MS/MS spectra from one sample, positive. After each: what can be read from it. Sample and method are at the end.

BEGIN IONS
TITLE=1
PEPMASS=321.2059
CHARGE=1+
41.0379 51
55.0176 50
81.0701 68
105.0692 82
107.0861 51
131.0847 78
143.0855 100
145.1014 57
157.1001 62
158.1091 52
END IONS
C19H29O4+; most likely C19H28O4 as [M+H]+. No structure assigned. (p = 0.86). tR 456 s.
Assigned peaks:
  41.0379: C3H5+
  55.0176: C3H3O+
  81.0701: C6H9+
  105.0692: C8H9+
  107.0861: C8H11+
  131.0847: C10H11+
  143.0855: C11H11+
  145.1014: C11H13+
  157.1001: C12H13+
  158.1091: C12H14+•
Chance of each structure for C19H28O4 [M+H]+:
  Monacolin J, CC1C=C2C=CC(C)C(CCC3CC(O)CC(=O)O3)C2C(O)C1, p=0.42
  CC1C=C2C=C(O)C(C)C(CCC3CC(O)CC(=O)O3)C2CC1, p=0.12
  CC1C=CC2=CC(O)CCC2C1CCCC1CC(O)CC(=O)O1, p=0.09
  none of these, p=0.37

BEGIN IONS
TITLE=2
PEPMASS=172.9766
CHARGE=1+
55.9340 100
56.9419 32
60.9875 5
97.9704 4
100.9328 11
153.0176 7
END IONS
Likely inorganic or metal-containing ion. (p = 0.80). tR 441 s.

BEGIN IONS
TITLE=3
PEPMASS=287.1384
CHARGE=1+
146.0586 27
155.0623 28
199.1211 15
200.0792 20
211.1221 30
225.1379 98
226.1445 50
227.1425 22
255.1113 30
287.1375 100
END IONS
C16H19N2O3+; most likely C16H18N2O3 as [M+H]+. No structure assigned. tR 449 s.

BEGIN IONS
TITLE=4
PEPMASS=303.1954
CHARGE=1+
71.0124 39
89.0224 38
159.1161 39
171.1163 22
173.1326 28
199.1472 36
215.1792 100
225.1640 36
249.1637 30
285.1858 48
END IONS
C19H27O3+; most likely C19H26O3 as [M+H]+. No structure assigned. (p = 0.82). tR 453 s.
Assigned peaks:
  71.0124: C3H3O2+
  89.0224: C3H5O3+
  159.1161: C12H15+
  171.1163: C13H15+
  173.1326: C13H17+
  199.1472: C15H19+
  215.1792: C16H23+
  225.1640: C17H21+
  249.1637: C19H21+

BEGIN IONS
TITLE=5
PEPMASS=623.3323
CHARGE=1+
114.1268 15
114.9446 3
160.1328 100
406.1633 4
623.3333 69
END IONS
By mass alone: 160.1328 C8H18NO2+, 114.1268 C7H16N+. Tentative formulas, best first: C35H47N2O8+, score 0.19. tR 442 s.

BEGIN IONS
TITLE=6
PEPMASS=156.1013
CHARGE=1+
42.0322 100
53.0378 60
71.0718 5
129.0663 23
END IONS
Best ion formula, uncertain: C8H14NO2+. A better scan would help confirm this. Some main peaks are unassigned, so the spectrum may be mixed. tR 441 s.

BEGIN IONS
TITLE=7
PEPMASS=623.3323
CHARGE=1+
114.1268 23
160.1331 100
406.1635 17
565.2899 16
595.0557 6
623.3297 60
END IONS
By mass alone: 160.1331 C8H18NO2+. Tentative formulas, best first: C35H47N2O8+, score 0.18. tR 445 s.

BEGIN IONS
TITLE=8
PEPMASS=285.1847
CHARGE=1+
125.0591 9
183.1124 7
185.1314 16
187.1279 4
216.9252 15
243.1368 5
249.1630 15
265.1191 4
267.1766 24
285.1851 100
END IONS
C19H25O2+; most likely C19H24O2 as [M+H]+. No structure assigned. tR 456 s.

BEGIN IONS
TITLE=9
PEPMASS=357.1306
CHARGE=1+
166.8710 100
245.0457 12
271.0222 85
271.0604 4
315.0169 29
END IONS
Ion formula C18H22NaO6+; adduct and structure open. This ion alone may not settle the call. Some main peaks are unassigned, so the spectrum may be mixed. tR 445 s.

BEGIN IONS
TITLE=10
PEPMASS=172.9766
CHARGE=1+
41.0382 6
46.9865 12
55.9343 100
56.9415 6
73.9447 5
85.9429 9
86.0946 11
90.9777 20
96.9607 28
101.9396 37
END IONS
Likely inorganic or metal-containing ion. (p = 0.80). tR 441 s.

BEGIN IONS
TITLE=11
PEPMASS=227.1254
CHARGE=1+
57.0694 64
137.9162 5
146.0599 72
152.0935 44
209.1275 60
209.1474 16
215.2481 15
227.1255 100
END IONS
Losses from the precursor: C2H5NO2 to 152.0935. By mass alone: 57.0694 C4H9+. tR 450 s.

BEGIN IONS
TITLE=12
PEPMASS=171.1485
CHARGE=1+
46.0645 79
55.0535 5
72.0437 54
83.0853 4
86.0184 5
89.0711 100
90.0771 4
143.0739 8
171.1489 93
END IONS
[M+H]+ of C9H18N2O, probably 3-Cyclohexyl-1,1-dimethylurea, CN(C)C(=O)NC1CCCCC1. Class: Organic carbonic acids and derivatives. (p = 0.73). tR 457 s.
Assigned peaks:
  46.0645: C2H8N+
  55.0535: C4H7+
  72.0437: C3H6NO+
  89.0711: C3H9N2O+
  171.1489: C9H19N2O+ (precursor)
Chance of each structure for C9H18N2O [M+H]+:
  3-Cyclohexyl-1,1-dimethylurea, CN(C)C(=O)NC1CCCCC1, p=0.73
  none of these, p=0.27

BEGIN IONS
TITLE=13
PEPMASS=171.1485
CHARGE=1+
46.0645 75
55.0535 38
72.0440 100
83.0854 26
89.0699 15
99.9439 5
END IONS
[M+H]+ of C9H18N2O, probably 3-Cyclohexyl-1,1-dimethylurea, CN(C)C(=O)NC1CCCCC1. Class: Organic carbonic acids and derivatives. (p = 0.74). tR 457 s.
Assigned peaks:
  46.0645: C2H8N+
  55.0535: C4H7+
  72.0440: C3H6NO+
  83.0854: C6H11+
  89.0699: C3H9N2O+
Chance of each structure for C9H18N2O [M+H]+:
  3-Cyclohexyl-1,1-dimethylurea, CN(C)C(=O)NC1CCCCC1, p=0.74
  none of these, p=0.26

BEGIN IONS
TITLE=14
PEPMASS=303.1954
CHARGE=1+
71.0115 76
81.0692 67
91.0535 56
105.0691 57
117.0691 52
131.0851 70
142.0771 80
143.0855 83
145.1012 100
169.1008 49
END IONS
C19H27O3+; most likely C19H26O3 as [M+H]+. No structure assigned. (p = 0.82). tR 457 s.
Assigned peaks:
  81.0692: C6H9+
  91.0535: C7H7+
  105.0691: C8H9+
  117.0691: C9H9+
  131.0851: C10H11+
  142.0771: C11H10+•
  143.0855: C11H11+
  145.1012: C11H13+
  169.1008: C13H13+

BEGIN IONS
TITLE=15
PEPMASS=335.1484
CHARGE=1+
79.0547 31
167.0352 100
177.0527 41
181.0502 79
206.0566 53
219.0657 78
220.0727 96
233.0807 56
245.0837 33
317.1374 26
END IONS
Ion formula C18H23O6+; adduct and structure open. A better scan would help confirm this. tR 446 s.

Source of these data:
Source: Aspergillus section Flavi
Mass spectrometer: Agilent Quadrupole Time-of-Flight LC/MS
Time: 7 days
Medium: Czapek yeast agar (CYA)
Extract: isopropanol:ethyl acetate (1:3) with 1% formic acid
Material: agar culture plugs
Study: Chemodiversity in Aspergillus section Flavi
